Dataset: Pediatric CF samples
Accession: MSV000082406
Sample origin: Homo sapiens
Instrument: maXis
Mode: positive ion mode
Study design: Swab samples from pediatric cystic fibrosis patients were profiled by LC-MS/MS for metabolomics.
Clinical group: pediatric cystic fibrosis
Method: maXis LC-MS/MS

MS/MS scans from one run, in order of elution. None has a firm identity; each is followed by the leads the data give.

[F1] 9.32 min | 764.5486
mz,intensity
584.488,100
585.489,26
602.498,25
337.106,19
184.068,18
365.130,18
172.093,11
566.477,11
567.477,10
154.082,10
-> Precursor loses C6H10O5 to 602.498, C6H12O6 to 584.488.

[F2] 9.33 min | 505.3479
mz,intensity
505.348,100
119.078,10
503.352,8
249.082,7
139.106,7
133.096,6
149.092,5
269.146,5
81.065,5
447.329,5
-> Ion formula probably C28H50NaO6+. This scan alone may not settle the call.

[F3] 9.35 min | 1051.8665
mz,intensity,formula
459.323,100,C32H43O2+
460.326,33,
615.533,12,C40H71O4+
437.341,7,C30H45O2+
483.347,6,C31H47O4+
589.518,6,C38H69O4+
461.330,5,
438.347,5,
616.536,5,
-> Ion formula probably C70H115O6+.

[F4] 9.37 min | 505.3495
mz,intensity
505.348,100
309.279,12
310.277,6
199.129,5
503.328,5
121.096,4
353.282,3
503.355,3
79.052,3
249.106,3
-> Ion formula probably C28H50NaO6+. This scan alone may not settle the call.

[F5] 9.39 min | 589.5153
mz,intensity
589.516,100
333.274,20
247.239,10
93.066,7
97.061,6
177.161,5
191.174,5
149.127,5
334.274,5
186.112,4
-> Not annotated.

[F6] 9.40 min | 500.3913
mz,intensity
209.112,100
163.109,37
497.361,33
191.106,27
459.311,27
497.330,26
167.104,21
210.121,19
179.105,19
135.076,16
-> Ion formula probably C28H54NO6+. This scan alone may not settle the call.

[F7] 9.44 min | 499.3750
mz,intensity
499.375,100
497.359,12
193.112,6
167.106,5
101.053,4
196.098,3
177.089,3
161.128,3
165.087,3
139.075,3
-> Ion formula probably C30H52NaO4+.

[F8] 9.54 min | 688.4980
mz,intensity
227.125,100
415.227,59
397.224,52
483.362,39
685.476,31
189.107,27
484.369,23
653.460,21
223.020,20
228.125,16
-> Ion formula C37H70NO10+; adduct and structure open. This scan alone may not settle the call. Much of the strong signal is not assigned to this ion.

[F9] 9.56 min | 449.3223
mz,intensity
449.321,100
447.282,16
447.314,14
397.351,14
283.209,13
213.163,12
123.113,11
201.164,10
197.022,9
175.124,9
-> Ion formula probably C25H46NaO5+. This ion alone may not settle the call.

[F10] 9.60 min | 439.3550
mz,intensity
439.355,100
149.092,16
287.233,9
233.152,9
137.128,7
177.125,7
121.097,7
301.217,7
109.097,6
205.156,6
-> Ion formula C30H47O2+; adduct and structure open. This scan alone may not settle the call.

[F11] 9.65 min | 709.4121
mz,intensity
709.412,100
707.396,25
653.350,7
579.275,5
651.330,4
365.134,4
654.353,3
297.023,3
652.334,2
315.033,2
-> Tentative formulas, best first: C36H62NaO12+, score 0.10. Precursor loses C4H8 to 653.350.

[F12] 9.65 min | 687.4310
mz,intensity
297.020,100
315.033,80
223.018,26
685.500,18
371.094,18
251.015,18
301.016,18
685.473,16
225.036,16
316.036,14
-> Unknown.

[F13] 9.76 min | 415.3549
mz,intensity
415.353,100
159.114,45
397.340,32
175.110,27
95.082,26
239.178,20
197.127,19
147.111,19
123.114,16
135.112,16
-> Fragments with one fitting formula: 135.112 C5H15N2O2+.

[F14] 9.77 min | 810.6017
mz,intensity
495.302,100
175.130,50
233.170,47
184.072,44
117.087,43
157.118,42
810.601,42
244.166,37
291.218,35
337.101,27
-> Ion formula probably C46H85NO8P+. This scan alone may not settle the call.

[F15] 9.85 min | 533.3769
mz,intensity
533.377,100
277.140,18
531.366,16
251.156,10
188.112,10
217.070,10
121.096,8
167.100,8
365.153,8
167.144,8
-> No confident match or formula.

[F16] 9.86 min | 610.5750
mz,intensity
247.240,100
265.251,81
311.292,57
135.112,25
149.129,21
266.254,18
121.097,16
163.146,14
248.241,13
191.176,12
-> Ion formula C38H76NO4+; adduct and structure open. Much of the strong signal is not assigned to this ion.

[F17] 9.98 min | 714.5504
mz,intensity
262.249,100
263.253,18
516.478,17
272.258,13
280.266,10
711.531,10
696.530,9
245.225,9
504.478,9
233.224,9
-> Ion formula probably C40H76NO9+. Much of the strong signal is not assigned to this ion.

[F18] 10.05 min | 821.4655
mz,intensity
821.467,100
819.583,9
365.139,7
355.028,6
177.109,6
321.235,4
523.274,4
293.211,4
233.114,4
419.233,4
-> Ion formula probably C42H70NaO14+. This scan alone may not settle the call.

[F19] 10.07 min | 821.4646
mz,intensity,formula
355.027,100,
821.463,53,C42H70NaO14+ precursor
411.087,25,C16H20NaO11+
356.029,20,
373.042,9,
541.222,8,C24H38NaO12+
309.025,7,
337.015,6,C12H10NaO10+
412.091,6,
467.146,5,
-> Ion formula probably C42H70NaO14+. This scan alone may not settle the call.

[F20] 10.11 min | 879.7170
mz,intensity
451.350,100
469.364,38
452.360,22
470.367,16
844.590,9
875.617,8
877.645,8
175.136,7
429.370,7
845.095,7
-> Ion formula probably C58H96NaO4+. This ion alone may not settle the call. Much of the strong signal is not assigned to this ion.

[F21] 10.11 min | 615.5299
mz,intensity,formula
615.531,100,C38H72NaO4+ precursor
333.274,17,C20H38NaO2+
613.461,4,
334.277,4,
411.359,4,C27H48NaO+
335.214,3,
305.237,3,
333.166,2,
613.419,2,
247.239,2,
-> Ion formula probably C38H72NaO4+.
Possible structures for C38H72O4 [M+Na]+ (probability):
- 0.25 ethyl (E)-18-octadecanoyloxyoctadec-9-enoate, CCCCCCCCCCCCCCCCCC(=O)OCCCCCCCCC=CCCCCCCCC(=O)OCC
- 0.08 2-[(Z)-octadec-9-enoyl]oxyethyl octadecanoate, CCCCCCCCC=CCCCCCCCC(=O)OCCOC(=O)CCCCCCCCCCCCCCCCC
- 0.67 other

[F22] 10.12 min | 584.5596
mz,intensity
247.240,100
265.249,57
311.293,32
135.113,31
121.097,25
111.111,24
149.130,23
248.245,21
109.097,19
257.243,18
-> Ion C36H74NO4+, likely [M+NH4]+ of C36H70O4; structure open. Much of the strong signal is not assigned to this ion.

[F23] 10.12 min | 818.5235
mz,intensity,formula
355.028,100,C14H11O11+
411.091,31,C18H19O11+
356.033,18,
485.160,10,
373.037,9,
467.153,8,
597.289,7,
353.015,6,C14H9O11+
541.228,6,
412.094,6,
-> Ion formula probably C42H76NO14+. This ion alone may not settle the call.

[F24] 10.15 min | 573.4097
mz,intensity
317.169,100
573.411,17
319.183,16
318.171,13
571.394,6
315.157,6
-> Ion formula probably C33H58NaO6+. This scan alone may not settle the call. Much of the strong signal is not assigned to this ion.

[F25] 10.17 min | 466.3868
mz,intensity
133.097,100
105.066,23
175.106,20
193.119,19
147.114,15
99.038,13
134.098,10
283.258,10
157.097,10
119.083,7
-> Ion formula probably C28H52NO4+. This scan alone may not settle the call. Much of the strong signal is not assigned to this ion.

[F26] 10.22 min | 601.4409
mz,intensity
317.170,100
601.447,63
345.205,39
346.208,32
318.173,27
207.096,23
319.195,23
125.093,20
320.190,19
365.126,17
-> Ion formula probably C37H61O6+. This scan alone may not settle the call. Much of the strong signal is not assigned to this ion.

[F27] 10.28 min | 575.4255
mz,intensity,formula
319.185,100,C17H28NaO4+
575.425,31,C33H60NaO6+ precursor
317.172,13,C17H26NaO4+
320.190,13,
573.416,9,
-> Ion formula probably C33H60NaO6+.

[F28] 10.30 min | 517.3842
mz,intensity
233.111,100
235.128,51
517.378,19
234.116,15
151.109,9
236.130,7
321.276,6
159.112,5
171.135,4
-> Ion formula probably C30H54NaO5+. This ion alone may not settle the call. Much of the strong signal is not assigned to this ion.

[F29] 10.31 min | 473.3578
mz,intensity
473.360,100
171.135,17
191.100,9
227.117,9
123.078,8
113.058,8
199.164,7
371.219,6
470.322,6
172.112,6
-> Ion formula probably C28H50NaO4+. This ion alone may not settle the call.

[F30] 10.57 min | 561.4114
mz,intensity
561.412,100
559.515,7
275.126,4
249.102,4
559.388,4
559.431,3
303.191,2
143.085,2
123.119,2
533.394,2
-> Ion formula probably C34H57O6+. This scan alone may not settle the call.

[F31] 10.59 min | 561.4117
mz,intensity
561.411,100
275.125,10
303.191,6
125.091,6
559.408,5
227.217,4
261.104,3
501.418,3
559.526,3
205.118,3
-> Ion formula probably C34H57O6+. This scan alone may not settle the call.

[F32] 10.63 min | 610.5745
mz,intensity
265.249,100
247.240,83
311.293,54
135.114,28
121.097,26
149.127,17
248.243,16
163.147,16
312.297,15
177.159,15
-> Ion formula C38H76NO4+; adduct and structure open. Much of the strong signal is not assigned to this ion.

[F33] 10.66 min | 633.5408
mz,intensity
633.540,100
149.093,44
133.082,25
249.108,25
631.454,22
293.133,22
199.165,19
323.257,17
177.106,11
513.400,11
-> Ion formula probably C38H74NaO5+. This ion alone may not settle the call.

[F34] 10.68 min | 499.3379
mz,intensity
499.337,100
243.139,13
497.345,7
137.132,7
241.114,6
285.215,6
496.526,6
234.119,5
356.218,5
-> Ion formula probably C29H48NaO5+. This ion alone may not settle the call.
